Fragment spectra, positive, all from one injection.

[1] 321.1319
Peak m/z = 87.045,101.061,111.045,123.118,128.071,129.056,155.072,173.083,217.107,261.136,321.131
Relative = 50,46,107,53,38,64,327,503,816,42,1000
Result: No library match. Ranked ion formulas (unconfirmed): C17H21O6+ 0.40; C15H22NaO6+ 0.15. Low-mass fragments fit 123.118 C9H15+, 87.045 C4H7O2+. Observed at 2.9 min.

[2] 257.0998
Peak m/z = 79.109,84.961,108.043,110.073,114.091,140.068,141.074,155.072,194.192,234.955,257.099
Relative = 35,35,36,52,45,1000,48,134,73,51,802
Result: The ion is C10H18NaO6+. Another ion of the same compound would help confirm this. Observed at 2.9 min.

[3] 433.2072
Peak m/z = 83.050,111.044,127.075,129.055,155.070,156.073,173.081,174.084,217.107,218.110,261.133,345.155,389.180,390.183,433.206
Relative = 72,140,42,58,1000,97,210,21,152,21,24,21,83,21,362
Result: Tentatively 1,4,7,14,17,20-hexaoxacyclohexacosane-8,13,21,26-tetrone, O=C1CCCCC(=O)OCCOCCOC(=O)CCCCC(=O)OCCOCCO1 (C20H32O10, [M+H]+). Class: Carboxylic acids and derivatives. Observed at 2.9 min.
Ranked candidates for C20H32O10 [M+H]+: 1,4,7,14,17,20-hexaoxacyclohexacosane-8,13,21,26-tetrone, O=C1CCCCC(=O)OCCOCCOC(=O)CCCCC(=O)OCCOCCO1 (0.67); none of these (0.33)
Peak assignments: 83.050 C5H7O+; 111.044 C6H7O2+; 127.075 C7H11O2+; 129.055 C6H9O3+; 155.070 C8H11O3+; 173.081 C8H13O4+; 217.107 C10H17O5+; 389.180 C18H29O9+ loss of C2H4O; 433.206 precursor

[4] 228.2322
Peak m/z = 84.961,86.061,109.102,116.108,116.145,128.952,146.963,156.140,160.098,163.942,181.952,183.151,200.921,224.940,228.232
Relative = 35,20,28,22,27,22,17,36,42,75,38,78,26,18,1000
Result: Ion formula probably C14H30NO+. Observed at 3.0 min.

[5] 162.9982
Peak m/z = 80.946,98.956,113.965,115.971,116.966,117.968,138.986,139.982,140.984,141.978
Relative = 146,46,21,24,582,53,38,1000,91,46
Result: Reads as inorganic or metal-containing ion. Observed at 3.0 min.

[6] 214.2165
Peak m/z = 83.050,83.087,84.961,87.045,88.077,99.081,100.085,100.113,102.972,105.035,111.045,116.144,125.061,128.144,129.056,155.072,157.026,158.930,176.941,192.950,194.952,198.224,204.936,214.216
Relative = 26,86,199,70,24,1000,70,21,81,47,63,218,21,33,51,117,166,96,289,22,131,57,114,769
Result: Ion C13H28NO+, likely [M+H]+ of C13H27NO; structure open. Observed at 3.0 min.
Peak assignments: 83.087 C6H11+ loss of C7H17NO; 99.081 C6H11O+ loss of C7H17N; 116.144 C7H18N+ loss of C6H10O; 214.216 precursor

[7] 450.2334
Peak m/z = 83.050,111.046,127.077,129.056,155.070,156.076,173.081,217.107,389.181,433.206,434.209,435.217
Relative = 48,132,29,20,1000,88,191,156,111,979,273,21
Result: [M+NH4]+ of C20H32O10, probably 1,4,7,14,17,20-hexaoxacyclohexacosane-8,13,21,26-tetrone, O=C1CCCCC(=O)OCCOCCOC(=O)CCCCC(=O)OCCOCCO1. Class: Carboxylic acids and derivatives. Observed at 3.0 min.
Ranked candidates for C20H32O10 [M+NH4]+: 1,4,7,14,17,20-hexaoxacyclohexacosane-8,13,21,26-tetrone, O=C1CCCCC(=O)OCCOCCOC(=O)CCCCC(=O)OCCOCCO1 (0.74); none of these (0.26)
Peak assignments: 83.050 C5H7O+; 111.046 C6H7O2+; 155.070 C8H11O3+; 173.081 C8H13O4+; 217.107 C10H17O5+; 389.181 C18H29O9+ loss of C2H7NO; 433.206 C20H33O10+ loss of NH3

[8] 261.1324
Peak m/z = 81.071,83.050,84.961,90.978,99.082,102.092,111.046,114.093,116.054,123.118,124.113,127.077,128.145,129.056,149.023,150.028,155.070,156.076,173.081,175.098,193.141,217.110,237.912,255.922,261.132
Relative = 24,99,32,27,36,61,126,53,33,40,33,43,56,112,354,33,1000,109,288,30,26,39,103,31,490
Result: Likely magnesium adduct ion: MgC12H19N3O2+. Observed at 3.0 min.

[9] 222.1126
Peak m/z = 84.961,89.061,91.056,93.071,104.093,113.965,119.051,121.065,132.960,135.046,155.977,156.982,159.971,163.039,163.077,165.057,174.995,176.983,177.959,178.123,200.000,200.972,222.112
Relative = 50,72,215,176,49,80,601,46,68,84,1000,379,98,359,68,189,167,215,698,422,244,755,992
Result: The ion is C12H16NO3+. Some main peaks are unassigned, so the spectrum may be mixed. Observed at 3.0 min.

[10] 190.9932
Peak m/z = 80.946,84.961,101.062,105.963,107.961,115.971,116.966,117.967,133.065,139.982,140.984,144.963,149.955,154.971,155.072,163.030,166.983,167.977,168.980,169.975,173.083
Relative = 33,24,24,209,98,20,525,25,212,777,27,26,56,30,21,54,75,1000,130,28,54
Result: Reads as inorganic or metal-containing ion. Observed at 3.0 min.

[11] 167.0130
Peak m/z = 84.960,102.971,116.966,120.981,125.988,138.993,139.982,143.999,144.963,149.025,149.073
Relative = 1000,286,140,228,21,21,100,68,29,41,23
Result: Reads as inorganic or metal-containing ion. Observed at 3.0 min.

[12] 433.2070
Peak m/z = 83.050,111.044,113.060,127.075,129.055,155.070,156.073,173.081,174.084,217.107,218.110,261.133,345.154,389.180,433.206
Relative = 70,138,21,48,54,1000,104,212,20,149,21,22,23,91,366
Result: Tentatively 1,4,7,14,17,20-hexaoxacyclohexacosane-8,13,21,26-tetrone, O=C1CCCCC(=O)OCCOCCOC(=O)CCCCC(=O)OCCOCCO1 (C20H32O10, [M+H]+). Class: Carboxylic acids and derivatives. Observed at 3.0 min.
Ranked candidates for C20H32O10 [M+H]+: 1,4,7,14,17,20-hexaoxacyclohexacosane-8,13,21,26-tetrone, O=C1CCCCC(=O)OCCOCCOC(=O)CCCCC(=O)OCCOCCO1 (0.67); none of these (0.33)
Peak assignments: 83.050 C5H7O+; 111.044 C6H7O2+; 127.075 C7H11O2+; 129.055 C6H9O3+; 155.070 C8H11O3+; 173.081 C8H13O4+; 217.107 C10H17O5+; 389.180 C18H29O9+ loss of C2H4O; 433.206 precursor

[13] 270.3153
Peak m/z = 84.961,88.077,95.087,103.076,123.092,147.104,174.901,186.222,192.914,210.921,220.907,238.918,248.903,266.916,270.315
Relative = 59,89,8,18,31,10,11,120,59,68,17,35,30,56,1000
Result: Ion formula probably C18H40N+. Observed at 3.0 min.

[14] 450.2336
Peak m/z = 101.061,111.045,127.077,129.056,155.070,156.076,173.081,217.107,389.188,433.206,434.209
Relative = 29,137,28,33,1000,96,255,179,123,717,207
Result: [M+NH4]+ of C20H32O10, probably 1,4,7,14,17,20-hexaoxacyclohexacosane-8,13,21,26-tetrone, O=C1CCCCC(=O)OCCOCCOC(=O)CCCCC(=O)OCCOCCO1. Class: Carboxylic acids and derivatives. Observed at 3.1 min.
Ranked candidates for C20H32O10 [M+NH4]+: 1,4,7,14,17,20-hexaoxacyclohexacosane-8,13,21,26-tetrone, O=C1CCCCC(=O)OCCOCCOC(=O)CCCCC(=O)OCCOCCO1 (0.74); none of these (0.26)
Peak assignments: 111.045 C6H7O2+; 155.070 C8H11O3+; 173.081 C8H13O4+; 217.107 C10H17O5+; 433.206 C20H33O10+ loss of NH3

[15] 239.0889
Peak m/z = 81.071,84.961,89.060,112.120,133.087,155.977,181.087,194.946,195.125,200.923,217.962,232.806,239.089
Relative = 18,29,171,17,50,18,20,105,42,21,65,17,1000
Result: The ion is C10H16NaO5+. Another ion of the same compound would help confirm this. Observed at 3.1 min.

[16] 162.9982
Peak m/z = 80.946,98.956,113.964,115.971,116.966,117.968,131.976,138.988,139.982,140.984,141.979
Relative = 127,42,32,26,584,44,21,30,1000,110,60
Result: Reads as inorganic or metal-containing ion. Observed at 3.1 min.

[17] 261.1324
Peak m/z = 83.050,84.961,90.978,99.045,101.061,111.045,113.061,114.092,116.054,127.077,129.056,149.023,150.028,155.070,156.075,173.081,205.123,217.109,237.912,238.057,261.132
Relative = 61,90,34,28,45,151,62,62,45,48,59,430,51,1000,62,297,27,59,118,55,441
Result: Likely magnesium adduct ion: MgC12H19N3O2+. Observed at 3.1 min.

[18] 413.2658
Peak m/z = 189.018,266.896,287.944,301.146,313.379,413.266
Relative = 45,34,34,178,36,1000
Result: Ion formula probably C24H38NaO4+. Observed at 3.1 min.

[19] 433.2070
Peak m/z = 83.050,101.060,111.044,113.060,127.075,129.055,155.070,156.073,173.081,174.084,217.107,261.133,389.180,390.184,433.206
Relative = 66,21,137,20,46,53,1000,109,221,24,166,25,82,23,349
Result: Tentatively 1,4,7,14,17,20-hexaoxacyclohexacosane-8,13,21,26-tetrone, O=C1CCCCC(=O)OCCOCCOC(=O)CCCCC(=O)OCCOCCO1 (C20H32O10, [M+H]+). Class: Carboxylic acids and derivatives. Observed at 3.1 min.
Ranked candidates for C20H32O10 [M+H]+: 1,4,7,14,17,20-hexaoxacyclohexacosane-8,13,21,26-tetrone, O=C1CCCCC(=O)OCCOCCOC(=O)CCCCC(=O)OCCOCCO1 (0.67); none of these (0.33)
Peak assignments: 83.050 C5H7O+; 111.044 C6H7O2+; 127.075 C7H11O2+; 129.055 C6H9O3+; 155.070 C8H11O3+; 173.081 C8H13O4+; 217.107 C10H17O5+; 389.180 C18H29O9+ loss of C2H4O; 433.206 precursor

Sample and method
Organism or sample type: Homo sapiens
MS platform: Q Exactive
Preparation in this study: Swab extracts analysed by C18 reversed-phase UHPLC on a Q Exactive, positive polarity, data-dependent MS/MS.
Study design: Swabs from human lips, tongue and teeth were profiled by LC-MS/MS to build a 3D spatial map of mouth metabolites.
Method: C18 RP-UHPLC, Q Exactive, positive mode
Material: mouth swab
Dataset: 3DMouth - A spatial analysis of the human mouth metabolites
Keywords: Human, Swab, Mouth, Teeth
